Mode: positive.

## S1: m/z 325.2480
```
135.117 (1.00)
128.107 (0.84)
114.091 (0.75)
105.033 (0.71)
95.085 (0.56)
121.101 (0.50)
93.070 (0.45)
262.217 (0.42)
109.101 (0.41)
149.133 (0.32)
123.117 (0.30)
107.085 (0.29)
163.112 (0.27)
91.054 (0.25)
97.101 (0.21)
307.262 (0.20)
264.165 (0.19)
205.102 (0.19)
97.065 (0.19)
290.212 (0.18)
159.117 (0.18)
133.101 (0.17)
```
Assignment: Best ion formula, uncertain: C18H33N2O3+. This scan alone may not settle the call. (p = 0.67). Retention time: 15.7 min.
Peak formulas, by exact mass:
- 91.054: C7H7+
- 93.070: C7H9+
- 95.085: C7H11+
- 97.065: C6H9O+
- 97.101: C7H13+
- 105.033: C7H5O+
- 107.085: C8H11+
- 109.101: C8H13+
- 114.091: C6H12NO+
- 121.101: C9H13+
- 123.117: C9H15+
- 128.107: C7H14NO+
- 133.101: C10H13+
- 135.117: C10H15+
- 149.133: C11H17+
- 159.117: C12H15+
- 163.112: C11H15O+
- 262.217: C17H28NO+
- 290.212: C18H28NO2+

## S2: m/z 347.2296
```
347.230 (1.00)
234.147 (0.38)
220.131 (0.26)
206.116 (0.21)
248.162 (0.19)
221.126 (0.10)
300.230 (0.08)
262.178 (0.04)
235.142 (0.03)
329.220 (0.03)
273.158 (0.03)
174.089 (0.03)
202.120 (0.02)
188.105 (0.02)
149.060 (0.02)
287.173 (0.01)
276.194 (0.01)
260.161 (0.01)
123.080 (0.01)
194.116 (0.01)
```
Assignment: Best ion formula, uncertain: C18H32N2NaO3+. (p = 0.56). Retention time: 15.0 min.
Peak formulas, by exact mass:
- 149.060: C9H9O2+
- 174.089: C9H13NNaO+
- 188.105: C10H15NNaO+
- 202.120: C11H17NNaO+
- 206.116: C10H17NNaO2+
- 220.131: C11H19NNaO2+
- 221.126: C10H18N2NaO2+
- 234.147: C12H21NNaO2+
- 235.142: C11H20N2NaO2+
- 248.162: C13H23NNaO2+
- 262.178: C14H25NNaO2+
- 273.158: C14H22N2NaO2+
- 329.220: C18H30N2NaO2+
- 347.230: C18H32N2NaO3+ precursor

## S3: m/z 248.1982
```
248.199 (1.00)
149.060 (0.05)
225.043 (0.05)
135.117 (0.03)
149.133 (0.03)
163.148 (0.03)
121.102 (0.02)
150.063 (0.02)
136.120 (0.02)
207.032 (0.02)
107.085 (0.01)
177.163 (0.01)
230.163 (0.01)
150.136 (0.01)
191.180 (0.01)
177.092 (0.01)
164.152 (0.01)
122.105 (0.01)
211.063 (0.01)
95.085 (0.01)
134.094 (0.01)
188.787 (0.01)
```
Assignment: Best ion formula, uncertain: C14H27NNaO+. Another ion of the same compound would help confirm this. Retention time: 15.7 min.

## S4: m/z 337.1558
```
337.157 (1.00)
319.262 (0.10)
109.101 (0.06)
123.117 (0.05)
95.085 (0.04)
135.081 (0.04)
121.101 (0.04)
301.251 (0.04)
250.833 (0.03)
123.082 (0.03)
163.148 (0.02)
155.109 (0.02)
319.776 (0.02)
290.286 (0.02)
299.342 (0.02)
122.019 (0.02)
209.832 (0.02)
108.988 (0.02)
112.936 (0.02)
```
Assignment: By mass alone: 163.148 C12H19+, 123.117 C9H15+, 121.101 C9H13+, 109.101 C8H13+, 95.085 C7H11+. Retention time: 17.3 min.

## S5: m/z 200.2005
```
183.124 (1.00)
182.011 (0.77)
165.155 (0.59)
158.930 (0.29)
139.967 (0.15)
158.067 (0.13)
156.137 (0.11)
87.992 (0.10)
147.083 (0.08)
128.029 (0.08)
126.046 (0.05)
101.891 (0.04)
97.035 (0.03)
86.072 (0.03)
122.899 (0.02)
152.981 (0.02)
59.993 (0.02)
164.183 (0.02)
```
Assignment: Best ion formula, uncertain: C12H26NO+. Some main peaks are unassigned, so the spectrum may be mixed. Retention time: 15.4 min.

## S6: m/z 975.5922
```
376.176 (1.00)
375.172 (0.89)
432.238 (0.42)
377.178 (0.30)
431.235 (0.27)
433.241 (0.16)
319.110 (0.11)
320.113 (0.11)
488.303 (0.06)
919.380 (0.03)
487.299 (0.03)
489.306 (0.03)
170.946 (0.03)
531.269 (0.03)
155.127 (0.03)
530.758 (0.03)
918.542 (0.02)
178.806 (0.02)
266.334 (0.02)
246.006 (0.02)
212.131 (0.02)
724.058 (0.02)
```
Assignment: Best ion formula, uncertain: C58H87O8P2+. The selected precursor is its M+2 isotope peak. Retention time: 16.1 min.

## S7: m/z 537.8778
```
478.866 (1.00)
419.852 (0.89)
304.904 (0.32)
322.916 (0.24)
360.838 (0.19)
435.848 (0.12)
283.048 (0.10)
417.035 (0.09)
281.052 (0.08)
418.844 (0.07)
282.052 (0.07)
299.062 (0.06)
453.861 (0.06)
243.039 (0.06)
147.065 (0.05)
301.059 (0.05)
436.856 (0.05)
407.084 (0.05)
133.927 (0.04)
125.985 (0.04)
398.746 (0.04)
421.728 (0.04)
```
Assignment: Likely inorganic or metal-containing ion. (p = 0.80). Retention time: 15.4 min.

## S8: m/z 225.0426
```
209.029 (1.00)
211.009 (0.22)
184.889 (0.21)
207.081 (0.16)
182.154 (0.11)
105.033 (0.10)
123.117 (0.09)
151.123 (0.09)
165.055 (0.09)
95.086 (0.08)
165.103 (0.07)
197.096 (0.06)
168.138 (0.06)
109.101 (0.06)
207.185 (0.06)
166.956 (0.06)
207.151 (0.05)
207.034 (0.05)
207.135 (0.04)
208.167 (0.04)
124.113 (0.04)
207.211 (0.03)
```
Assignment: Unassigned. Retention time: 16.7 min.

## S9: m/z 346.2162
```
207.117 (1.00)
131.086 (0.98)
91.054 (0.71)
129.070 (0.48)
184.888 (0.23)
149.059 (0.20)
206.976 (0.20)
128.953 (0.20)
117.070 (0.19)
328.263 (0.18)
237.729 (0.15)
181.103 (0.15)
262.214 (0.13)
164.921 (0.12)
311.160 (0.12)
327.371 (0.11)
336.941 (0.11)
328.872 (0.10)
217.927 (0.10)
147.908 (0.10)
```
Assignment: Best ion formula, uncertain: C24H28NO+. This scan alone may not settle the call. (p = 0.73). Retention time: 17.0 min.
Peak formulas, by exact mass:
- 91.054: C7H7+
- 117.070: C9H9+
- 129.070: C10H9+
- 131.086: C10H11+
- 207.117: C16H15+

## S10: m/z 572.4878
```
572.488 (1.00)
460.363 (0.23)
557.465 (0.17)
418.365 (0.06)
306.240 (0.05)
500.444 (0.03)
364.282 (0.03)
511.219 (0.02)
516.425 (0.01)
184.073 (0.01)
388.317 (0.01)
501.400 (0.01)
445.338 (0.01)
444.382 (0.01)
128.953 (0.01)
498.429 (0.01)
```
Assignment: Best ion formula, uncertain: C33H66NO6+. This scan alone may not settle the call. (p = 0.69). Retention time: 17.9 min.
Peak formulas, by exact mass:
- 460.363: C25H50NO6+
- 516.425: C29H58NO6+
- 572.488: C33H66NO6+ precursor

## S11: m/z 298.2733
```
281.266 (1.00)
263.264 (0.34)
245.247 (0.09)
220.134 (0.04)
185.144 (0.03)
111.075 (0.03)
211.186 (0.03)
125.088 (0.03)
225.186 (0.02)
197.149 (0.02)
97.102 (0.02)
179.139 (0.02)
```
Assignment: Best ion formula, uncertain: C18H36NO2+. Some main peaks are unassigned, so the spectrum may be mixed. Retention time: 15.3 min.

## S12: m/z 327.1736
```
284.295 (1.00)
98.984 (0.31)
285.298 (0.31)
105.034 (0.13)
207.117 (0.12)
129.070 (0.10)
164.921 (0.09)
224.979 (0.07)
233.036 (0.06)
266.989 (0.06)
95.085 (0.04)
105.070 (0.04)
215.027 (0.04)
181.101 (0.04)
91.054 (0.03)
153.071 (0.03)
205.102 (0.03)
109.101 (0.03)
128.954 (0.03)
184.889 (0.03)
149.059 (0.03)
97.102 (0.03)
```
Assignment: Best ion formula, uncertain: C24H23O+. Some main peaks are unassigned, so the spectrum may be mixed. Retention time: 17.5 min.

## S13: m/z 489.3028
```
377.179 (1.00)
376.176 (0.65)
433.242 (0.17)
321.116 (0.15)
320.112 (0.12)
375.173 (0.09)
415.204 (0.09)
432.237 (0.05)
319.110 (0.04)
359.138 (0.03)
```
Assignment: Best ion formula, uncertain: C29H44O4P+. The selected precursor is its M+2 isotope peak. Retention time: 15.8 min.

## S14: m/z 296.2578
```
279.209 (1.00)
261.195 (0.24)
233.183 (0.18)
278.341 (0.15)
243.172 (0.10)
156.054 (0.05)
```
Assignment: Best ion formula, uncertain: C18H34NO2+. Some main peaks are unassigned, so the spectrum may be mixed. Retention time: 14.8 min.

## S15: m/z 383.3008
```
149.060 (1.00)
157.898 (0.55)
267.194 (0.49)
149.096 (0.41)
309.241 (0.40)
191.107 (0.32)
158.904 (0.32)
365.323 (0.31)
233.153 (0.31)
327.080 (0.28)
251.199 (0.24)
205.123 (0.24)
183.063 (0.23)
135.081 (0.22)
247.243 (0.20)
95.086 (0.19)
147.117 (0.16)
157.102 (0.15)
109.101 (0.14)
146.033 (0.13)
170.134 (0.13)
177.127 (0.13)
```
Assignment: By mass alone: 157.102 C12H13+, 149.096 C10H13O+, 147.117 C11H15+, 135.081 C9H11O+, 109.101 C8H13+, 95.086 C7H11+. Retention time: 15.2 min.

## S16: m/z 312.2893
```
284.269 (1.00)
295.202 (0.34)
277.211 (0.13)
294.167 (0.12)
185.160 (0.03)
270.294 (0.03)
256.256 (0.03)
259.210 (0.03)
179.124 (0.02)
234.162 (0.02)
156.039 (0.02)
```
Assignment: Best ion formula, uncertain: C19H38NO2+. Retention time: 17.8 min.

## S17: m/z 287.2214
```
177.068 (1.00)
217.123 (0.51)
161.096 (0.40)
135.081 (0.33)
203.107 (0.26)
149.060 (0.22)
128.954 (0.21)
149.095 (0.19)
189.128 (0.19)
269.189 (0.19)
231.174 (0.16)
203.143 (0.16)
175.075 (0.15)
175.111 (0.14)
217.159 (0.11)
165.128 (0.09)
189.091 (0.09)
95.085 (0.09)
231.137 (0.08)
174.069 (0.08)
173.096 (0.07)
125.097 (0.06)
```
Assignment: Best ion formula, uncertain: C16H31O4+. This scan alone may not settle the call. Retention time: 17.8 min.

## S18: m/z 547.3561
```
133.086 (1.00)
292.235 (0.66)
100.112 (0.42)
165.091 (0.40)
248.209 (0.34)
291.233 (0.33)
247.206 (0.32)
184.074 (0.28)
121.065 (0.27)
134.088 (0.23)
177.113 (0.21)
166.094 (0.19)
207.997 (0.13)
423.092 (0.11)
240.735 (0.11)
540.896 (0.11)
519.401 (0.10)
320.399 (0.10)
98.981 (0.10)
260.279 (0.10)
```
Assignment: By mass alone: 165.091 C10H13O2+, 133.086 C6H13O3+, 121.065 C8H9O+, 100.112 C6H14N+. Often a marker: 133.086 (polyethylene glycol unit); isomers are possible. Retention time: 15.6 min.

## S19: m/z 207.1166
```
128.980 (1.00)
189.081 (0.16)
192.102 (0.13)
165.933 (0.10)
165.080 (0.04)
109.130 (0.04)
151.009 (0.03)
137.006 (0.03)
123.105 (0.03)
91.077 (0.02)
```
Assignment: The ion is C16H15+. This scan alone may not settle the call. Some main peaks are unassigned, so the spectrum may be mixed. Retention time: 17.4 min.

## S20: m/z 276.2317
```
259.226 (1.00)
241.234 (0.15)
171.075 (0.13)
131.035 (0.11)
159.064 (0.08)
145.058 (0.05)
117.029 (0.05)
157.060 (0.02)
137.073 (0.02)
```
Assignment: The ion is C18H30NO+. This scan alone may not settle the call. Some main peaks are unassigned, so the spectrum may be mixed. Retention time: 16.7 min.

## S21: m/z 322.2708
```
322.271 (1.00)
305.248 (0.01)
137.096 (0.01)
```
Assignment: Best ion formula, uncertain: C18H37NNaO2+. Another ion of the same compound would help confirm this. Retention time: 15.1 min.

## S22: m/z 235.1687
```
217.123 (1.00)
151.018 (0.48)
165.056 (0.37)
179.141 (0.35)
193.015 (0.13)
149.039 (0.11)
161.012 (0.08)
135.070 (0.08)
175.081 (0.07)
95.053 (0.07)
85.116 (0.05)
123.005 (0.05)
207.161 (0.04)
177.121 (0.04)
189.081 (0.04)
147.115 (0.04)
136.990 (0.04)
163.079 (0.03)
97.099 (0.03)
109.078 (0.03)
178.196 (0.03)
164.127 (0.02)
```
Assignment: The ion is C15H23O2+. This scan alone may not settle the call. Some main peaks are unassigned, so the spectrum may be mixed. Retention time: 15.0 min.

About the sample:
Source: Homo sapiens
Instrument: LTQ Orbitrap Velos
Time: 12 hours
Treatment: MERS-CoV delta16 mutant infection
Material: Calu-3 2B4 cells
Method: lipidomics, positive mode
Dataset: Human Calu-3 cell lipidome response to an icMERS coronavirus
